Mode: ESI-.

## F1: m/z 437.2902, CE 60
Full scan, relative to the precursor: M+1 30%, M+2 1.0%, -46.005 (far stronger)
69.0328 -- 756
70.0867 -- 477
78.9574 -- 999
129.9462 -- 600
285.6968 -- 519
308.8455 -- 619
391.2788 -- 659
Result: Ion formula C25H41O6-; adduct and structure open. A better scan would help confirm this. Some main peaks are unassigned, so the spectrum may be mixed. Observed at 7.2 min.

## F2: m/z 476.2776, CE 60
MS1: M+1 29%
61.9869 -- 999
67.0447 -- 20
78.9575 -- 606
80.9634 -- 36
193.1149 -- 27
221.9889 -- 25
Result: Best ion formula, uncertain: C23H43NO7P-. A better scan would help confirm this. Some main peaks are unassigned, so the spectrum may be mixed. Observed at 7.2 min.

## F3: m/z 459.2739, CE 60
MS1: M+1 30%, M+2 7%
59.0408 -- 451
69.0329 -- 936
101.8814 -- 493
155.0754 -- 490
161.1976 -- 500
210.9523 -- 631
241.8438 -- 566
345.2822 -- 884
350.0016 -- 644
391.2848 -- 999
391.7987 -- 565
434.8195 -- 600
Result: Best ion formula, uncertain: C25H40NaO6-. This ion alone may not settle the call. Some main peaks are unassigned, so the spectrum may be mixed. Observed at 7.2 min.

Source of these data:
Sample origin: Rattus norvegicus
MS platform: Thermo Q Exactive Orbitrap
Dose: 0.315 g/kg body weight
Time: 2 weeks
Health: CCl4-induced liver fibrosis
Treatment: Rhododendron molle extract
Material: feces
Sample metadata: concentration: 0.315g/kg (body weight)
Project: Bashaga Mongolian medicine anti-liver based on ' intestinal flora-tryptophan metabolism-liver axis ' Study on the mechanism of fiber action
